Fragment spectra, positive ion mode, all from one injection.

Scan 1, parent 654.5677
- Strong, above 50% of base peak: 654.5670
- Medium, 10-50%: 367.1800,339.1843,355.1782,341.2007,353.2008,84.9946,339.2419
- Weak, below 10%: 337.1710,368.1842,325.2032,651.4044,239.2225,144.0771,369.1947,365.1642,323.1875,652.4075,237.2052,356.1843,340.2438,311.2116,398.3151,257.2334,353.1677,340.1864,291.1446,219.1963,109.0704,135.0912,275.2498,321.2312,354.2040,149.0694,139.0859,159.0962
Low-mass fragments fit 144.0771 C5H10N3O2+, 135.0912 C8H11N2+. No confident formula. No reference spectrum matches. It comes off at 497 s.

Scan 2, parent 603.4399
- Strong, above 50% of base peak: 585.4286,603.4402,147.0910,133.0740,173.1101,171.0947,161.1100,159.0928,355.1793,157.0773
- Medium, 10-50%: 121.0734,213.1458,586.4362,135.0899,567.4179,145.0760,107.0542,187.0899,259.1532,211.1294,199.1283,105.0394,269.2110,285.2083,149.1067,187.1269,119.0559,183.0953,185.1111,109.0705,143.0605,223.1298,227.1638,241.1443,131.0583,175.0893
Losses from the precursor: H2O to 585.4286, 2 H2O to 567.4179. Low-mass fragments fit 149.1067 C9H13N2+, 145.0760 C9H9N2+, 143.0605 C9H7N2+. No confident formula. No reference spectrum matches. It comes off at 500 s.

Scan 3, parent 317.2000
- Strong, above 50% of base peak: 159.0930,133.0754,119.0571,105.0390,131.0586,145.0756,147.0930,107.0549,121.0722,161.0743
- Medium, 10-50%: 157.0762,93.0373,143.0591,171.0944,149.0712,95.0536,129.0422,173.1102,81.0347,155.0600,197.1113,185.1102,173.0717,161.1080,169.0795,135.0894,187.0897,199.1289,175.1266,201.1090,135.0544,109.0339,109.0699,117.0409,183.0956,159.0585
Low-mass fragments fit 157.0762 C10H9N2+, 145.0756 C9H9N2+. No confident formula. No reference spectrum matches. It comes off at 502 s.

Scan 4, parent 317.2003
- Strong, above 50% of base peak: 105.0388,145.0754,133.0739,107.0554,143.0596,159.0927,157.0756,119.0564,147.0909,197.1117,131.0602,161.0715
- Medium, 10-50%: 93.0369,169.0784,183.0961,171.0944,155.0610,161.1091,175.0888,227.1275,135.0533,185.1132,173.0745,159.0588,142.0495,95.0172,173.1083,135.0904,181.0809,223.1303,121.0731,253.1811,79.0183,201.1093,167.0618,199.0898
Low-mass fragments fit 157.0756 C10H9N2+, 155.0610 C10H7N2+, 131.0602 C8H7N2+, 79.0183 C5H3O+. No confident formula. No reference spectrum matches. It comes off at 503 s.

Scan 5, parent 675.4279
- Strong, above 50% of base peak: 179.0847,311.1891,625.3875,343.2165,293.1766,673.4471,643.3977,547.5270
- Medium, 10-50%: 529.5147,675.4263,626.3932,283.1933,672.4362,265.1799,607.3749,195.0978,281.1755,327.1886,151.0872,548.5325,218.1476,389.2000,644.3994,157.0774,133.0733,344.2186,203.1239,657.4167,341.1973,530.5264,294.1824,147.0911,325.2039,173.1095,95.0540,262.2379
Losses from the precursor: H2O to 657.4167. Low-mass fragments fit 151.0872 C8H11N2O+. No confident formula. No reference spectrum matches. It comes off at 505 s.

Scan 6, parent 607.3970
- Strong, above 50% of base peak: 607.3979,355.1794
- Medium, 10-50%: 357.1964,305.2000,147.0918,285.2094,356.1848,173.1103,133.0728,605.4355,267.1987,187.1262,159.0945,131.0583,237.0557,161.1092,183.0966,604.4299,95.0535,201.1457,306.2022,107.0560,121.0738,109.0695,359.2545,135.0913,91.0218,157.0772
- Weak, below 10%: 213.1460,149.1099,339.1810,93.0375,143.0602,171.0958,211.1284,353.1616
Low-mass fragments fit 143.0602 C9H7N2+, 135.0913 C8H11N2+. No confident formula. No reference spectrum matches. It comes off at 505 s.

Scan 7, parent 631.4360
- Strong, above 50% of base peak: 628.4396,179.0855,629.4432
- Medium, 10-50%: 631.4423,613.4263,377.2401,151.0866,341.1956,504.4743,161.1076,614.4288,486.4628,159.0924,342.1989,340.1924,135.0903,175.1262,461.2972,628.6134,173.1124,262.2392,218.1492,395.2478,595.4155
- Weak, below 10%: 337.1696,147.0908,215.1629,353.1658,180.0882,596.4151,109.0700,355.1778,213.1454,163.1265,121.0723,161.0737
Low-mass fragments fit 161.1076 C10H13N2+, 151.0866 C8H11N2O+. No confident formula. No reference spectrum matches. It comes off at 506 s.

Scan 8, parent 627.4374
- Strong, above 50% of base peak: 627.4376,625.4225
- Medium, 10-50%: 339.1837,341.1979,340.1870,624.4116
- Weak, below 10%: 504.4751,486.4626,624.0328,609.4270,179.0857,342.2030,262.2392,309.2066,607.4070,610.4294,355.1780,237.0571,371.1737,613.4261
Formula candidates: C37H59N2O6+, score 0.83. If C37H59N2O6+: fragment formulas: 609.4270 C37H57N2O5+, 309.2066 C18H29O4+, 179.0857 C14H11+. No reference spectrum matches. It comes off at 508 s.

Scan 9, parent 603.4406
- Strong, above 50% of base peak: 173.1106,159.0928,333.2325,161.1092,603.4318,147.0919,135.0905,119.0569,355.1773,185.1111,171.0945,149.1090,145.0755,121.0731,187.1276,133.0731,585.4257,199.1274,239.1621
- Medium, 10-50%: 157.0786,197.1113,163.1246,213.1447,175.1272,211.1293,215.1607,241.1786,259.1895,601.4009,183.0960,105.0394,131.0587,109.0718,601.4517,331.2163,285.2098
Low-mass fragments fit 145.0755 C9H9N2+. No confident formula. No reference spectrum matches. It comes off at 512 s.

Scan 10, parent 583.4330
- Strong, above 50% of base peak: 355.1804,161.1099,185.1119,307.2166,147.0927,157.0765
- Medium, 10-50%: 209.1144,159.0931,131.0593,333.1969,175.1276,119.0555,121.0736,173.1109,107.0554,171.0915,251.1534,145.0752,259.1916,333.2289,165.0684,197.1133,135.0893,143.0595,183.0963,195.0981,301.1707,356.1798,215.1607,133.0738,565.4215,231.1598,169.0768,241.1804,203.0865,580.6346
Losses from the precursor: H2O to 565.4215. Low-mass fragments fit 171.0915 C11H11N2+, 157.0765 C10H9N2+. No confident formula. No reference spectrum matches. It comes off at 513 s.

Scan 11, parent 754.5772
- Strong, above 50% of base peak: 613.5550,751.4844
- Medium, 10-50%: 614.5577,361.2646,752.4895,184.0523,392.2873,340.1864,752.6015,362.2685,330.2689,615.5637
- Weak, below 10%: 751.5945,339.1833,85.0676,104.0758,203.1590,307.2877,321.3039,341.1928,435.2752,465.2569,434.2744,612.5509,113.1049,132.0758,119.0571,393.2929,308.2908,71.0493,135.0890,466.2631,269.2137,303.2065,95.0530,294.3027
Ion formula probably C43H81NO7P+. It comes off at 516 s.

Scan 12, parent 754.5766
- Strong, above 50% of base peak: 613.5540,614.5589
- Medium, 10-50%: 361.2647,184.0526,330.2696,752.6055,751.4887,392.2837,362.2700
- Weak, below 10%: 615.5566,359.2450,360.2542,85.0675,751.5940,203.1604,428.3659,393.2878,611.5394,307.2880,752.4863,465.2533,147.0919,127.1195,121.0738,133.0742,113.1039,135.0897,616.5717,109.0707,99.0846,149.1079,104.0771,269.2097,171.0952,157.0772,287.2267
Ion formula probably C43H81NO7P+. Estimated probability 0.52. It comes off at 529 s.
Annotated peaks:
- 360.2542 = C22H34NO3+
- 611.5394 = C41H71O3+
- 613.5540 = C41H73O3+

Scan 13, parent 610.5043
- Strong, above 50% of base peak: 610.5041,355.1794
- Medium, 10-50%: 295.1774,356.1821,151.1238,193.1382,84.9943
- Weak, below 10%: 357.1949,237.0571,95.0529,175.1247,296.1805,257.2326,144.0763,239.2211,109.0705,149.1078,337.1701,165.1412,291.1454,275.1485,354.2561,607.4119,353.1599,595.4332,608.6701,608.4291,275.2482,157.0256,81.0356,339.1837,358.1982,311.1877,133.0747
Low-mass fragments fit 149.1078 C9H13N2+, 144.0763 C5H10N3O2+. No confident formula. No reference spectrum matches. It comes off at 531 s.

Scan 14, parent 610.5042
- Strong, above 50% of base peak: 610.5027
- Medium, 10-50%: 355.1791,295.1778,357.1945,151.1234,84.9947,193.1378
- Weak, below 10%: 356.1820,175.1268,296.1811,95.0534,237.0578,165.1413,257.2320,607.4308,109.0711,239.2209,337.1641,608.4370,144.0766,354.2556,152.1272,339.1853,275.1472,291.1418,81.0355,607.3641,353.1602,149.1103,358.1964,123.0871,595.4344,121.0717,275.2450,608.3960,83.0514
Low-mass fragments fit 151.1234 C9H15N2+, 144.0766 C5H10N3O2+. No confident formula. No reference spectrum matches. It comes off at 532 s.

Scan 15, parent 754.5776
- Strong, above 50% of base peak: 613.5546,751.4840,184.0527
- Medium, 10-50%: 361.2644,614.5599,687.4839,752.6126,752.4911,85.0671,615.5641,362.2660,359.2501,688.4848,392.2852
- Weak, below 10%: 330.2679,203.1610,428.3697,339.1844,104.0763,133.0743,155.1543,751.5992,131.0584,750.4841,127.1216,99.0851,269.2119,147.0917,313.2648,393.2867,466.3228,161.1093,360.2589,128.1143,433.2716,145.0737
Ion formula probably C43H81NO7P+. Estimated probability 0.52. It comes off at 534 s.
Annotated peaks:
- 269.2119 = C16H29O3+
- 433.2716 = C22H42O6P+
- 613.5546 = C41H73O3+

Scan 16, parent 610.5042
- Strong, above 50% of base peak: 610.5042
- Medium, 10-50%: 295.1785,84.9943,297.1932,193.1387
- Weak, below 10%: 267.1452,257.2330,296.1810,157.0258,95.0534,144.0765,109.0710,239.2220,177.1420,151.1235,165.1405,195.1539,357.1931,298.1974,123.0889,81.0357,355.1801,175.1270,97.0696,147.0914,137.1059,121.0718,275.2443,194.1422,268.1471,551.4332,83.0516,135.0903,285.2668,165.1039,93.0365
Low-mass fragments fit 151.1235 C9H15N2+, 144.0765 C5H10N3O2+. No confident formula. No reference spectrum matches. It comes off at 539 s.

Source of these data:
Organism: Sarcophyton glaucum
Mass spectrometer: maXis
Preparation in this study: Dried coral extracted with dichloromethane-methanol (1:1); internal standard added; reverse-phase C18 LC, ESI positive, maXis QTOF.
Material: soft coral tissue, dried
Latitude and longitude as deposited: 7.27 N, 134.53 E
Genotype: clade F
Extract: dichloromethane-methanol (1:1)
Method: C18 reverse phase, ESI positive, maXis
Dataset: Sarcophyton coral samples from Palau
